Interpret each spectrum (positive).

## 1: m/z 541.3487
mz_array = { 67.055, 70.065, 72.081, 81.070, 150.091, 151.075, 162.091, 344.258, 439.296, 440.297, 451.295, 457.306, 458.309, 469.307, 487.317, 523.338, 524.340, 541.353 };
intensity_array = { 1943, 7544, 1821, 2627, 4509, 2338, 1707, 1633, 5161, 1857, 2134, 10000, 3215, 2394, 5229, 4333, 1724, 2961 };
Best ion formula, uncertain: C28H49N2O8+. Retention 3.8 min.
Peak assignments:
- 541.353: C28H49N2O8+ (precursor)
- 523.338: C28H47N2O7+ loss of H2O
- 487.317: C28H43N2O5+ loss of 3 H2O
- 469.307: C28H41N2O4+ loss of H8O4
- 457.306: C27H41N2O4+ loss of CH8O4
- 451.295: C28H39N2O3+ loss of H10O5
- 439.296: C27H39N2O3+
- 344.258: C22H34NO2+
- 162.091: C10H12NO+
- 151.075: C9H11O2+
- 150.091: C9H12NO+
- 81.070: C6H9+
- 72.081: C4H10N+
- 70.065: C4H8N+
- 67.055: C5H7+

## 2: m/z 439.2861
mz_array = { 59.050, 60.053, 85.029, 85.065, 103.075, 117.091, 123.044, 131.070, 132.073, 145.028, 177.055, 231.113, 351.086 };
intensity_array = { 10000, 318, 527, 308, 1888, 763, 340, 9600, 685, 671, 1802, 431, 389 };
Likely formula C21H42O9 ([M+H]+, ion C21H43O9+). Retention 3.7 min.
Candidates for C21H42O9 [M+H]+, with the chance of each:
- CC(O)COC(C)COC(C)COC(C)COC(C)COC(C)COC(C)C(=O)O (in silico) 15%
- CC(O)COC(C)COC(C)COC(C)COC(C)COC(C)COCCC(=O)O 9%
- none of these 76%
Peak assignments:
- 177.055: C10H9O3+
- 145.028: C9H5O2+
- 131.070: C6H11O3+
- 117.091: C6H13O2+
- 103.075: C5H11O2+
- 85.029: C4H5O2+
- 59.050: C3H7O+

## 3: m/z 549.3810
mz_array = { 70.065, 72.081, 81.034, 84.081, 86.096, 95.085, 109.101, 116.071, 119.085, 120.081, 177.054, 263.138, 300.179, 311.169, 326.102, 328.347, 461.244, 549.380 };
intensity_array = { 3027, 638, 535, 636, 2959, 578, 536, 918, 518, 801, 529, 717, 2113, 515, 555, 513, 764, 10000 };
Low-mass fragments fit 120.081 C8H10N+, 119.085 C9H11+, 116.071 C5H10NO2+, 109.101 C8H13+, 95.085 C7H11+, 86.096 C5H12N+, 84.081 C5H10N+, 81.034 C5H5O+, 72.081 C4H10N+, 70.065 C4H8N+. No formula scored well. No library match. Retention 3.6 min.

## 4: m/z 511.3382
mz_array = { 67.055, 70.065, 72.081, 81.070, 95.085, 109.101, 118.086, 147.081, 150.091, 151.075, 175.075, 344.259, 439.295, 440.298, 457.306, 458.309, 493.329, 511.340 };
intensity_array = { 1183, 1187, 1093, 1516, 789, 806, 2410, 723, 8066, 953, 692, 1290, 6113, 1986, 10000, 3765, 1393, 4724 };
Likely formula C27H46N2O7 ([M+H]+, ion C27H47N2O7+). A better scan would help confirm this. Retention 3.8 min.
Peak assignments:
- 511.340: C27H47N2O7+ (precursor)
- 493.329: C27H45N2O6+ loss of H2O
- 457.306: C27H41N2O4+ loss of 3 H2O
- 439.295: C27H39N2O3+ loss of H8O4
- 344.259: C22H34NO2+
- 175.075: C11H11O2+
- 151.075: C9H11O2+
- 150.091: C9H12NO+
- 147.081: C10H11O+
- 118.086: C5H12NO2+
- 109.101: C8H13+
- 95.085: C7H11+
- 81.070: C6H9+
- 72.081: C4H10N+
- 70.065: C4H8N+
- 67.055: C5H7+

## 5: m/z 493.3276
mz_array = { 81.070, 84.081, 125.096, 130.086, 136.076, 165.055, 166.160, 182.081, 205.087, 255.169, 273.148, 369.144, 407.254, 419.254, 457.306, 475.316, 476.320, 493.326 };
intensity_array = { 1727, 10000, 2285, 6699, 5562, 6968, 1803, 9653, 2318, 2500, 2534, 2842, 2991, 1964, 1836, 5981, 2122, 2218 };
Likely formula C27H44N2O6 ([M+H]+, ion C27H45N2O6+). Retention 3.7 min.
Peak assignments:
- 493.326: C27H45N2O6+ (precursor)
- 475.316: C27H43N2O5+ loss of H2O
- 457.306: C27H41N2O4+ loss of 2 H2O
- 419.254: C23H35N2O5+ loss of C4H10O
- 407.254: C22H35N2O5+ loss of C5H10O
- 273.148: C17H21O3+
- 255.169: C13H23N2O3+
- 205.087: C12H13O3+
- 182.081: C9H12NO3+
- 166.160: C11H20N+
- 165.055: C9H9O3+
- 136.076: C8H10NO+
- 130.086: C6H12NO2+
- 125.096: C8H13O+
- 84.081: C5H10N+
- 81.070: C6H9+

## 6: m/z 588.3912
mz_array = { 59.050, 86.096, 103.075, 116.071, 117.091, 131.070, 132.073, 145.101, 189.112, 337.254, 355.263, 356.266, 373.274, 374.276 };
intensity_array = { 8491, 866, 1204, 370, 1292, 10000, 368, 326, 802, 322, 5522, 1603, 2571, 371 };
Low-mass fragments fit 117.091 C6H13O2+, 86.096 C5H12N+, 59.050 C3H7O+. No formula scored well. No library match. Retention 3.9 min.

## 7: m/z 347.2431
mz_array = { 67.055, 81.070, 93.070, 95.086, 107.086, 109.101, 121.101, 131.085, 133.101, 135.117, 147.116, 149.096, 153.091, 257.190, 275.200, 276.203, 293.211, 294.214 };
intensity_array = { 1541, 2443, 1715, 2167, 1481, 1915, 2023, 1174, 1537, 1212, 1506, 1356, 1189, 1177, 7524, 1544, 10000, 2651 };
Likely formula C18H34O6 ([M+H]+, ion C18H35O6+). Likely class: Fatty Acyls. Retention 3.7 min.
Candidates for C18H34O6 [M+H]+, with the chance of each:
- Phloionic acid, O=C(O)CCCCCCCC(O)C(O)CCCCCCCC(=O)O 30%
- none of these 70%
Peak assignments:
- 293.211: C18H29O3+ loss of 3 H2O
- 275.200: C18H27O2+ loss of H8O4
- 257.190: C18H25O+ loss of H10O5
- 153.091: C9H13O2+
- 149.096: C10H13O+
- 147.116: C11H15+
- 135.117: C10H15+
- 133.101: C10H13+
- 131.085: C10H11+
- 121.101: C9H13+
- 109.101: C8H13+
- 107.086: C8H11+
- 95.086: C7H11+
- 93.070: C7H9+
- 81.070: C6H9+
- 67.055: C5H7+

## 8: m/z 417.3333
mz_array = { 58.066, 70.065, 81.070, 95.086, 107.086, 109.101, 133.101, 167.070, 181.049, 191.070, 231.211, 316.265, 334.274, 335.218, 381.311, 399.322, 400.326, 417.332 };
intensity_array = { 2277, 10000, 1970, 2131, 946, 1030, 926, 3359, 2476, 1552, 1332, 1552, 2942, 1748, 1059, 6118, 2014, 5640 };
Neutral losses: H2O to 399.322, 2 H2O to 381.311. Ranked ion formulas (unconfirmed): C22H45N2O5+ 0.84. Top candidate: [M+H]+ of C22H44N2O5. Assuming C22H45N2O5+: peaks explained: 399.322 C22H43N2O4+, 381.311 C22H41N2O3+, 334.274 C21H36NO2+, 316.265 C21H34NO+, 191.070 C11H11O3+, 181.049 C9H9O4+, 167.070 C9H11O3+, 133.101 C10H13+, 109.101 C8H13+, 107.086 C8H11+, 95.086 C7H11+, 81.070 C6H9+, 70.065 C4H8N+, 58.066 C3H8N+. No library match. Retention 3.7 min.

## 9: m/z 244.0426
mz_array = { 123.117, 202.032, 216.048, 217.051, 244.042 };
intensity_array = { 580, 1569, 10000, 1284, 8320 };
Likely formula C13H9NO2S ([M+H]+, ion C13H10NO2S+). Retention 3.6 min.
Peak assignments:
- 244.042: C13H10NO2S+ (precursor)
- 216.048: C12H10NOS+ loss of CO
- 202.032: C11H8NOS+ loss of C2H2O

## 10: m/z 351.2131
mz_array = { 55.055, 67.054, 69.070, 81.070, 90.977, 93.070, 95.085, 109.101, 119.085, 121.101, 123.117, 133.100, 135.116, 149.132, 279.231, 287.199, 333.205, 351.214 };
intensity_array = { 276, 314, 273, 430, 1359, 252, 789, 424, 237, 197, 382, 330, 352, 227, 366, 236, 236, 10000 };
Likely formula C18H32O5 ([M+Na]+, ion C18H32NaO5+). A better scan would help confirm this. Retention 3.7 min.
Peak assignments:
- 351.214: C18H32NaO5+ (precursor)
- 333.205: C18H30NaO4+ loss of H2O
- 287.199: C17H28NaO2+ loss of CH2O2 + H2O
- 149.132: C11H17+
- 135.116: C10H15+
- 133.100: C10H13+
- 123.117: C9H15+
- 121.101: C9H13+
- 119.085: C9H11+
- 109.101: C8H13+
- 95.085: C7H11+
- 93.070: C7H9+
- 81.070: C6H9+
- 69.070: C5H9+
- 67.054: C5H7+
- 55.055: C4H7+

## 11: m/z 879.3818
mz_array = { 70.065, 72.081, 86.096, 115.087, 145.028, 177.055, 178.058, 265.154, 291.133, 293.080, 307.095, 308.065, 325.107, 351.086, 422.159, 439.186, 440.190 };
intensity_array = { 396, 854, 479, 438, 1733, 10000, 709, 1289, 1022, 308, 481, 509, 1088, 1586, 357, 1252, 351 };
Best ion formula, uncertain: C48H55N4O12+. Retention 3.8 min.
Peak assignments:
- 439.186: C24H27N2O6+
- 308.065: C16H10N3O4+
- 291.133: C15H19N2O4+
- 265.154: C14H21N2O3+
- 177.055: C10H9O3+
- 145.028: C9H5O2+
- 115.087: C5H11N2O+
- 86.096: C5H12N+
- 72.081: C4H10N+

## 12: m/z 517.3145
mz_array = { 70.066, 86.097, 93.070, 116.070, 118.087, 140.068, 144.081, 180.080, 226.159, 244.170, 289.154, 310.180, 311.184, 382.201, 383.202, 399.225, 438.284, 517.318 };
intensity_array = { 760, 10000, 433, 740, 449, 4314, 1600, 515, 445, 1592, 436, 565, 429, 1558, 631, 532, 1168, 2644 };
Low-mass fragments fit 144.081 C10H10N+, 116.070 C5H10NO2+, 86.097 C5H12N+, 70.066 C4H8N+. No formula scored well. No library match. Retention 3.6 min.

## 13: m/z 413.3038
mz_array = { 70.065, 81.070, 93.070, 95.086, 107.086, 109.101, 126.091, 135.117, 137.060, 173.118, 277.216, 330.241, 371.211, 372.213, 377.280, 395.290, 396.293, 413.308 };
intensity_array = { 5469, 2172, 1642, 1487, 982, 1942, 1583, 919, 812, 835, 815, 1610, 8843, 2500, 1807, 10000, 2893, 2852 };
Low-mass fragments fit 173.118 C9H17O3+, 135.117 C10H15+, 109.101 C8H13+, 107.086 C8H11+, 95.086 C7H11+, 93.070 C7H9+, 81.070 C6H9+, 70.065 C4H8N+. No formula scored well. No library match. Retention 3.7 min.

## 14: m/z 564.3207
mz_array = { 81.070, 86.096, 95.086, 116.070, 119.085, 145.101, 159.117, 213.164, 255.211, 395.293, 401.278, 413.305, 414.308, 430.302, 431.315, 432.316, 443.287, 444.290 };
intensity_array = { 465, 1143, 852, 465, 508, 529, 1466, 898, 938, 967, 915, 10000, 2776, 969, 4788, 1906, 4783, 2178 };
Best ion formula, uncertain: C27H50NO9S+. Retention 3.9 min.

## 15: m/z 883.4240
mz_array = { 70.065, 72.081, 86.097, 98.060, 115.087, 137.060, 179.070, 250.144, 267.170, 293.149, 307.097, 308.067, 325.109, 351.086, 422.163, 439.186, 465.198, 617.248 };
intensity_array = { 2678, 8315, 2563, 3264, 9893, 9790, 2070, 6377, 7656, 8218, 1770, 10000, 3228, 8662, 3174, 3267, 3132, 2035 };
Low-mass fragments fit 115.087 C5H11N2O+, 86.097 C5H12N+, 72.081 C4H10N+, 70.065 C4H8N+. No formula scored well. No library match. Retention 3.7 min.

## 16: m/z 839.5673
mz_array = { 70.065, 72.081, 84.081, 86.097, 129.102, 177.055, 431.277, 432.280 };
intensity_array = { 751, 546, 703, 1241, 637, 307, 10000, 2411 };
Low-mass fragments fit 86.097 C5H12N+, 84.081 C5H10N+, 72.081 C4H10N+, 70.065 C4H8N+. No formula scored well. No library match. Retention 3.9 min.

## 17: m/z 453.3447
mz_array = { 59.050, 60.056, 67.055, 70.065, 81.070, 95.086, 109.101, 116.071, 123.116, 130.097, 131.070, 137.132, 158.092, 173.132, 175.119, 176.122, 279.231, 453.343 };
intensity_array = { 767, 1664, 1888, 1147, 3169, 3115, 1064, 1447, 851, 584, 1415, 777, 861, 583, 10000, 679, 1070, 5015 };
Low-mass fragments fit 173.132 C13H17+, 137.132 C10H17+, 123.116 C9H15+, 116.071 C5H10NO2+, 109.101 C8H13+, 95.086 C7H11+, 81.070 C6H9+, 70.065 C4H8N+, 67.055 C5H7+, 59.050 C3H7O+. No formula scored well. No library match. Retention 3.8 min.

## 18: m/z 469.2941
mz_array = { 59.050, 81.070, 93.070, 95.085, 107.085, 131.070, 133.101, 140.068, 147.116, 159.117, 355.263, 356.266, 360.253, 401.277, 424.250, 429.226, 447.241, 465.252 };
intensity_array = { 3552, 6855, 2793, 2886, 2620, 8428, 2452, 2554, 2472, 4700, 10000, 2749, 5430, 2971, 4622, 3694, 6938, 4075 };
Low-mass fragments fit 159.117 C12H15+, 147.116 C11H15+, 133.101 C10H13+, 107.085 C8H11+, 95.085 C7H11+, 93.070 C7H9+, 81.070 C6H9+, 59.050 C3H7O+. No formula scored well. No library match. Retention 3.9 min.

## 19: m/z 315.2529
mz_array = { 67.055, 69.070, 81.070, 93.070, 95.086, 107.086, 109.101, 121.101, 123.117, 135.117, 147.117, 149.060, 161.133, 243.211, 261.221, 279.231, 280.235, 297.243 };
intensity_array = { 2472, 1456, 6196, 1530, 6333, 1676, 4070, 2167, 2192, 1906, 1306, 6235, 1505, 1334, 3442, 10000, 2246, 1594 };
Tentatively the lipid FA 18:1;O2 (C18H34O4, [M+H]+). Retention 3.7 min.
Peak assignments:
- 297.243: C18H33O3+ loss of H2O
- 279.231: C18H31O2+ loss of 2 H2O
- 261.221: C18H29O+ loss of 3 H2O
- 243.211: C18H27+ loss of H8O4
- 161.133: C12H17+
- 147.117: C11H15+
- 135.117: C10H15+
- 123.117: C9H15+
- 121.101: C9H13+
- 109.101: C8H13+
- 107.086: C8H11+
- 95.086: C7H11+
- 93.070: C7H9+
- 81.070: C6H9+
- 69.070: C5H9+
- 67.055: C5H7+

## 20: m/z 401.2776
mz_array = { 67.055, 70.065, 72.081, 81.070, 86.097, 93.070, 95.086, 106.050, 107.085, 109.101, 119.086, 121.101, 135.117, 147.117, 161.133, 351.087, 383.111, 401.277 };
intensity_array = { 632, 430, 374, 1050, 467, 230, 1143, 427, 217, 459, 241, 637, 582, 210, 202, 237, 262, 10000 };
Low-mass fragments fit 161.133 C12H17+, 147.117 C11H15+, 135.117 C10H15+, 121.101 C9H13+, 119.086 C9H11+, 109.101 C8H13+, 107.085 C8H11+, 106.050 C3H8NO3+, 95.086 C7H11+, 93.070 C7H9+, 86.097 C5H12N+, 81.070 C6H9+, 72.081 C4H10N+, 70.065 C4H8N+, 67.055 C5H7+. Ranked ion formulas (unconfirmed): C24H37N2O3+ 0.12. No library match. Retention 3.9 min.

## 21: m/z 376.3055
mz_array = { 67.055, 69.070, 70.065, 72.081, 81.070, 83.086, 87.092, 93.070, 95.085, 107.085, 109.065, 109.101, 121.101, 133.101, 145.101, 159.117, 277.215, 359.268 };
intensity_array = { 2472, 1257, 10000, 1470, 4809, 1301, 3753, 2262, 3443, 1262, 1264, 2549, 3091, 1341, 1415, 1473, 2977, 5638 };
Best ion formula, uncertain: C20H42NO5+. Retention 3.8 min.
Peak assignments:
- 277.215: C18H29O2+ loss of C2H13NO3
- 159.117: C12H15+
- 145.101: C11H13+
- 133.101: C10H13+
- 121.101: C9H13+
- 109.101: C8H13+
- 109.065: C7H9O+
- 107.085: C8H11+
- 95.085: C7H11+
- 93.070: C7H9+
- 83.086: C6H11+
- 81.070: C6H9+
- 69.070: C5H9+
- 67.055: C5H7+

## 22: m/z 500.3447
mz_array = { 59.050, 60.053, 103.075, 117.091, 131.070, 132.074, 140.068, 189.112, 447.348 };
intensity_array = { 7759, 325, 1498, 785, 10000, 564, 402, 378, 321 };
Likely formula C23H46O10 ([M+NH4]+, ion C23H50NO10+). Retention 3.8 min.
Peak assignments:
- 131.070: C6H11O3+
- 117.091: C6H13O2+
- 103.075: C5H11O2+
- 59.050: C3H7O+

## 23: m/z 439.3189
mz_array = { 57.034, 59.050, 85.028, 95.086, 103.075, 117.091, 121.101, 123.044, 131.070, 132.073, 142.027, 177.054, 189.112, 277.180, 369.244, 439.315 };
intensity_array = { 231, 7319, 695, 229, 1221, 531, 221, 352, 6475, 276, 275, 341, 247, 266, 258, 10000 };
Ranked ion formulas (unconfirmed): C29H43O3+ 0.61. Assuming C29H43O3+: fragments: 177.054 C10H9O3+, 131.070 C6H11O3+, 123.044 C7H7O2+, 117.091 C6H13O2+, 103.075 C5H11O2+, 85.028 C4H5O2+, 59.050 C3H7O+. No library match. Retention 3.7 min.

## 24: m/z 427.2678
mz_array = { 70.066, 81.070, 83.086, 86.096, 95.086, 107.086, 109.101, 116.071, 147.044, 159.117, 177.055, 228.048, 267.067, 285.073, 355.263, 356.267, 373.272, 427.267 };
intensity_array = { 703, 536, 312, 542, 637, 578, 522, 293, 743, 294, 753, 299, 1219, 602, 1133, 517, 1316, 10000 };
Low-mass fragments fit 159.117 C12H15+, 116.071 C5H10NO2+, 109.101 C8H13+, 107.086 C8H11+, 95.086 C7H11+, 86.096 C5H12N+, 83.086 C6H11+, 81.070 C6H9+, 70.066 C4H8N+. No formula scored well. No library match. Retention 3.8 min.

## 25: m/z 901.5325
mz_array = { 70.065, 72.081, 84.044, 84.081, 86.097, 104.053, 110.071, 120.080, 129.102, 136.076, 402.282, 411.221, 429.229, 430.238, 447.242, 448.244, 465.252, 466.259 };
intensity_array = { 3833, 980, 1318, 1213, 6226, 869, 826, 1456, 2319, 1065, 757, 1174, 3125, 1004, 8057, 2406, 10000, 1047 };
Low-mass fragments fit 120.080 C8H10N+, 86.097 C5H12N+, 84.081 C5H10N+, 84.044 C4H6NO+, 72.081 C4H10N+, 70.065 C4H8N+. No formula scored well. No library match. Retention 3.9 min.

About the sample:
Sample origin: Mus musculus
Instrument: Q Exactive
Sample: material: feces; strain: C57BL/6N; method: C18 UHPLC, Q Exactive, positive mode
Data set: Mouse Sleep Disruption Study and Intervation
Keywords: Sleep Disruption
